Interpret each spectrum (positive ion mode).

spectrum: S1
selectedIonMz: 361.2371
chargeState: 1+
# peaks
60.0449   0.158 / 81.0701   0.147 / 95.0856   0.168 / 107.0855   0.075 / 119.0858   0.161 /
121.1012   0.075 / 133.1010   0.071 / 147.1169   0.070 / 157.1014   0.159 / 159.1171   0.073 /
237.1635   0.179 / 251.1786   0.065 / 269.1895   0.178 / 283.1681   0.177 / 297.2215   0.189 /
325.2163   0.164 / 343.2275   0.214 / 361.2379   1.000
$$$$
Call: Likely formula C22H32O4 ([M+H]+, ion C22H33O4+). Estimated probability 0.90. RT = 4.3 min.
Assigned peaks: 81.0701 C6H9+; 95.0856 C7H11+; 107.0855 C8H11+; 119.0858 C9H11+; 121.1012 C9H13+; 133.1010 C10H13+; 147.1169 C11H15+; 157.1014 C12H13+; 159.1171 C12H15+; 251.1786 C19H23+; 269.1895 C19H25O+ (C3H8O3 lost); 297.2215 C21H29O+ (CH2O2 + H2O lost); 325.2163 C22H29O2+ (2 H2O lost); 343.2275 C22H31O3+ (H2O lost); 361.2379 precursor
Ranked candidates for C22H32O4 [M+H]+: CC(C(=O)O)C1CCC2C3CCC4CC5CCC4(C)C3(O5)C(=O)CC12C, p=0.20; CC(C(=O)O)C1CCC2C3CCC4CC(=O)CCC4(C)C3C(=O)CC12C, p=0.03; other, p=0.77

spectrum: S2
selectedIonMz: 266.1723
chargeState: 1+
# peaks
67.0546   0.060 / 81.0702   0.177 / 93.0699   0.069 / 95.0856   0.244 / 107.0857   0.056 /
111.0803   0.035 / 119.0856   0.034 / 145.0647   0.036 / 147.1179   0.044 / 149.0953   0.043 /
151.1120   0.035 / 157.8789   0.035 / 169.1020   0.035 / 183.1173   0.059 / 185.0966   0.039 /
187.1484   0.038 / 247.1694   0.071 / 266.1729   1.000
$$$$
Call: Likely formula C13H25NO3 ([M+Na]+, ion C13H25NNaO3+). Likely class: Carboxylic acids and derivatives. Another ion of the same compound would help confirm this. Estimated probability 0.73. RT = 4.3 min.
Assigned peaks: 67.0546 C5H7+; 81.0702 C6H9+; 93.0699 C7H9+; 95.0856 C7H11+; 107.0857 C8H11+; 111.0803 C7H11O+; 119.0856 C9H11+; 147.1179 C11H15+; 149.0953 C10H13O+; 151.1120 C10H15O+; 266.1729 precursor

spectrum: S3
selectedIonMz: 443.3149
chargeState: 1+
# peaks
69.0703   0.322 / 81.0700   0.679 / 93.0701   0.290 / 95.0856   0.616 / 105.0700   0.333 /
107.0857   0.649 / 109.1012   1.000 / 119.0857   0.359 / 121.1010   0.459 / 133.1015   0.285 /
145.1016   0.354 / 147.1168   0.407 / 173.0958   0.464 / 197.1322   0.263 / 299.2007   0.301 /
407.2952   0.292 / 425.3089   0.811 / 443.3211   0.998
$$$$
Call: Neutral losses: 2 H2O to 407.2952. By mass alone: 147.1168 C11H15+, 145.1016 C11H13+, 133.1015 C10H13+, 121.1010 C9H13+, 119.0857 C9H11+, 109.1012 C8H13+, 107.0857 C8H11+, 105.0700 C8H9+, 95.0856 C7H11+, 93.0701 C7H9+, 81.0700 C6H9+, 69.0703 C5H9+. RT = 4.2 min

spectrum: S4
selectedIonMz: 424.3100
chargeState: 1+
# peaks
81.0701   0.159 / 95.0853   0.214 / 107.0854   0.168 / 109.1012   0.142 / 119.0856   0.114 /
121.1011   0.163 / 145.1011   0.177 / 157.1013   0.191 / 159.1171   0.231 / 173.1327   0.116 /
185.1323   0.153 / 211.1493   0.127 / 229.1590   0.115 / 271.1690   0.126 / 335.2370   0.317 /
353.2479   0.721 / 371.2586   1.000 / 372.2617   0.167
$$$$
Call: By mass alone: 173.1327 C13H17+, 159.1171 C12H15+, 157.1013 C12H13+, 145.1011 C11H13+, 121.1011 C9H13+, 119.0856 C9H11+, 109.1012 C8H13+, 107.0854 C8H11+, 95.0853 C7H11+, 81.0701 C6H9+. RT = 4.3 min

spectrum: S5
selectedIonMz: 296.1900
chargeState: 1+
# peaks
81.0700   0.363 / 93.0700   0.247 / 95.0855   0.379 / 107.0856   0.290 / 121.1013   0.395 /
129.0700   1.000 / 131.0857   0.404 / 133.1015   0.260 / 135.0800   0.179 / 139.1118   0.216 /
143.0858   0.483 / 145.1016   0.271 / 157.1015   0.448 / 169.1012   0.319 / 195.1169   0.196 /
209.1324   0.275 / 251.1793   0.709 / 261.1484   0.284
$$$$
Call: By mass alone: 145.1016 C11H13+, 133.1015 C10H13+, 131.0857 C10H11+, 121.1013 C9H13+, 107.0856 C8H11+, 95.0855 C7H11+, 93.0700 C7H9+, 81.0700 C6H9+. RT = 4.3 min

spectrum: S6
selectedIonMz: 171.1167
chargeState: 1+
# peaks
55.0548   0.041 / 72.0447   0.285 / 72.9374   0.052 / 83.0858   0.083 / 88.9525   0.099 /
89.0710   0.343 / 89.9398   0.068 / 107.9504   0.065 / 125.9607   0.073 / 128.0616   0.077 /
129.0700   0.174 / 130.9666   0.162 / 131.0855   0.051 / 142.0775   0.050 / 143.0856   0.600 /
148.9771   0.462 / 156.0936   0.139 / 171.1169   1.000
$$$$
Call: Tentative composition C13H15+. Possibly formed in the source. RT = 4.4 min

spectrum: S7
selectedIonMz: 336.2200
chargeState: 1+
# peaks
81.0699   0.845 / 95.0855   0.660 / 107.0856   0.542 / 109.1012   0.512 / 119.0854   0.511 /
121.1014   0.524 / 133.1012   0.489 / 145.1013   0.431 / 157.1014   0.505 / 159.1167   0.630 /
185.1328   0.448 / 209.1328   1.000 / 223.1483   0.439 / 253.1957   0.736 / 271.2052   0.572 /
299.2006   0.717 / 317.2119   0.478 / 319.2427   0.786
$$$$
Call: Reads as calcium adduct ion (CaC18H34NO2+). Estimated probability 0.53. RT = 4.4 min

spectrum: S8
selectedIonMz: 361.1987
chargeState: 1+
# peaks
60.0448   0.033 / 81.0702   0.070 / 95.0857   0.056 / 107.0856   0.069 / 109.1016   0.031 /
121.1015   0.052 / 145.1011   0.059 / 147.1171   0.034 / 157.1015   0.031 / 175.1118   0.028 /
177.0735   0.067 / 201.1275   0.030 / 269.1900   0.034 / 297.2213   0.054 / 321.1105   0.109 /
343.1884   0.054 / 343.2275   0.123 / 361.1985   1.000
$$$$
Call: Tentative composition C19H30NaO5+. Another ion of the same compound would help confirm this. Estimated probability 0.86. RT = 4.3 min.
Assigned peaks: 81.0702 C6H9+; 95.0857 C7H11+; 107.0856 C8H11+; 109.1016 C8H13+; 121.1015 C9H13+; 145.1011 C11H13+; 147.1171 C11H15+; 157.1015 C12H13+; 175.1118 C12H15O+; 201.1275 C14H17O+; 269.1900 C19H25O+ (H5NaO4 lost); 343.1884 C19H28NaO4+ (H2O lost); 361.1985 precursor

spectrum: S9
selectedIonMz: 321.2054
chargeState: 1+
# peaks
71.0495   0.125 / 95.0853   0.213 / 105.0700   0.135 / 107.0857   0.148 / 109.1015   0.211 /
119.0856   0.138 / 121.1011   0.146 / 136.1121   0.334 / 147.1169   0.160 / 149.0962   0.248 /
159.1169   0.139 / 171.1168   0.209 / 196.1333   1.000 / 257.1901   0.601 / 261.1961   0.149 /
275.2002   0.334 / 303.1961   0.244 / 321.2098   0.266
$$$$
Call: Likely formula C19H28O4 ([M+H]+, ion C19H29O4+). Estimated probability 0.82. RT = 4.3 min.
Assigned peaks: 71.0495 C4H7O+; 95.0853 C7H11+; 105.0700 C8H9+; 107.0857 C8H11+; 109.1015 C8H13+; 119.0856 C9H11+; 121.1011 C9H13+; 147.1169 C11H15+; 149.0962 C10H13O+; 159.1169 C12H15+; 171.1168 C13H15+; 257.1901 C18H25O+ (CH2O2 + H2O lost); 275.2002 C18H27O2+ (CH2O2 lost); 303.1961 C19H27O3+ (H2O lost); 321.2098 precursor
Ranked candidates for C19H28O4 [M+H]+: CC12CCC(O)C3(C)C(=O)OC(C(O)C45CCC(CCC14)C5)C23, p=0.18; CC1(C(=O)O)CCCC2(C)C3CCC4CC3(CCC12)CC(=O)O4, p=0.07; CC1(C(=O)O)CCCC2(C)C3CCC4(O)CC3(CCC12)CC4=O, p=0.05; other, p=0.70

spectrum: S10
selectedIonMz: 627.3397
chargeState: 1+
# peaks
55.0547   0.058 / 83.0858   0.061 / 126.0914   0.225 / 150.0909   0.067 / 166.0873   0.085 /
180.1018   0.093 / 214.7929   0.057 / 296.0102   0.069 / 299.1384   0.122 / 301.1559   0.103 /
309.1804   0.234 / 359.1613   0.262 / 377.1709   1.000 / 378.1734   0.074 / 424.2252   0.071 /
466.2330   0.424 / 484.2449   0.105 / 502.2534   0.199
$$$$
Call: Tentative composition C33H47N4O8+. Estimated probability 0.63. RT = 4.3 min.
Assigned peaks: 55.0547 C4H7+; 83.0858 C6H11+; 126.0914 C7H12NO+; 150.0909 C9H12NO+; 166.0873 C9H12NO2+; 180.1018 C10H14NO2+; 299.1384 C17H19N2O3+; 301.1559 C17H21N2O3+; 309.1804 C16H25N2O4+; 359.1613 C19H23N2O5+; 377.1709 C19H25N2O6+; 466.2330 C26H32N3O5+; 484.2449 C26H34N3O6+; 502.2534 C26H36N3O7+

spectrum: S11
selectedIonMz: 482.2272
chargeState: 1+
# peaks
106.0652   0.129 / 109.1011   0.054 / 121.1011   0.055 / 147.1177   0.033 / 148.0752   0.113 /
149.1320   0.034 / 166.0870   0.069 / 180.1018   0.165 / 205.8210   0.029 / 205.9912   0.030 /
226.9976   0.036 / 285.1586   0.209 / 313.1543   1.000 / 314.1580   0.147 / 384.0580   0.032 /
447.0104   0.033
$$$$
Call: By mass alone: 166.0870 C9H12NO2+, 121.1011 C9H13+, 109.1011 C8H13+, 106.0652 C7H8N+. Tentative formulas, best first: C22H38NNaO7P+ (89% of fragment height). RT = 4.3 min

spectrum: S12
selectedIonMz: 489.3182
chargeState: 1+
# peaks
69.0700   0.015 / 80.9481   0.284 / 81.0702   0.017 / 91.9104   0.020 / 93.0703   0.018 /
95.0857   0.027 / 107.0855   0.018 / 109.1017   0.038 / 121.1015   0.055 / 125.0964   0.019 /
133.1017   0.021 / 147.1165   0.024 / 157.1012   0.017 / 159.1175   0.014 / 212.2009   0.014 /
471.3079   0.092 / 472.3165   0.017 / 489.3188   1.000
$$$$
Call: Likely formula C27H46O6 ([M+Na]+, ion C27H46NaO6+). RT = 4.4 min

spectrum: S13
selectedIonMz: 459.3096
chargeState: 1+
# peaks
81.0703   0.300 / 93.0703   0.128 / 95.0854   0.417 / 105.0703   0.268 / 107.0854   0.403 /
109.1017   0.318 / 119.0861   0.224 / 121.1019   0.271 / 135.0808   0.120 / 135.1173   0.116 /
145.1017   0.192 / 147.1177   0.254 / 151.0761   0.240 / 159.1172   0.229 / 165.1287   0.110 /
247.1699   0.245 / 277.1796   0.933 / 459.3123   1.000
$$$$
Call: Tentative composition C28H43O5+. Estimated probability 0.90. RT = 4.3 min.
Assigned peaks: 81.0703 C6H9+; 93.0703 C7H9+; 95.0854 C7H11+; 105.0703 C8H9+; 107.0854 C8H11+; 109.1017 C8H13+; 119.0861 C9H11+; 121.1019 C9H13+; 135.0808 C9H11O+; 135.1173 C10H15+; 145.1017 C11H13+; 147.1177 C11H15+; 151.0761 C9H11O2+; 159.1172 C12H15+; 247.1699 C16H23O2+; 277.1796 C17H25O3+; 459.3123 precursor

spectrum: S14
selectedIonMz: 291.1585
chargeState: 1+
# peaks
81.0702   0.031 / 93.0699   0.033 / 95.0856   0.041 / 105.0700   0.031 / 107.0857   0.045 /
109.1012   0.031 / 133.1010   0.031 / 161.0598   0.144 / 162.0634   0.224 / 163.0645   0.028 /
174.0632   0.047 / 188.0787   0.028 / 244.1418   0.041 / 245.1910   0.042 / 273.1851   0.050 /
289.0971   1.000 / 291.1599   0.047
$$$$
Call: The ion is C17H23O4+. This scan alone may not settle the call. Much of the strong signal is not assigned to this ion. RT = 4.4 min

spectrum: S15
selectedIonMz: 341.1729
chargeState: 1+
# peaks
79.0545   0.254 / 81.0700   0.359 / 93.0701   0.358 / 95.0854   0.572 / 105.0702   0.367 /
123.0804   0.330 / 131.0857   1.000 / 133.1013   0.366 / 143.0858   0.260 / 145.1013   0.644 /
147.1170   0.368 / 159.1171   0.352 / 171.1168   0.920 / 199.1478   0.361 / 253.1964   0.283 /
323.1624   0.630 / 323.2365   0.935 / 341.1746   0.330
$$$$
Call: Tentative composition C21H25O4+. Estimated probability 0.60. RT = 4.4 min.
Assigned peaks: 79.0545 C6H7+; 81.0700 C6H9+; 93.0701 C7H9+; 95.0854 C7H11+; 105.0702 C8H9+; 123.0804 C8H11O+; 131.0857 C10H11+; 133.1013 C10H13+; 143.0858 C11H11+; 145.1013 C11H13+; 147.1170 C11H15+; 159.1171 C12H15+; 171.1168 C13H15+; 199.1478 C15H19+; 341.1746 precursor

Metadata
Organism: Rattus norvegicus
Acquired on: Q Exactive
Preparation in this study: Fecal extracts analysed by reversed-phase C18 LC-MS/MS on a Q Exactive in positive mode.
Sample: setting: chronic disruption of rhythms; treatment: control diet; material: feces
Dataset: ONR Primary - Rat - fecal
Keywords: ONR, Stool, metabolomics, sleep, GNPS
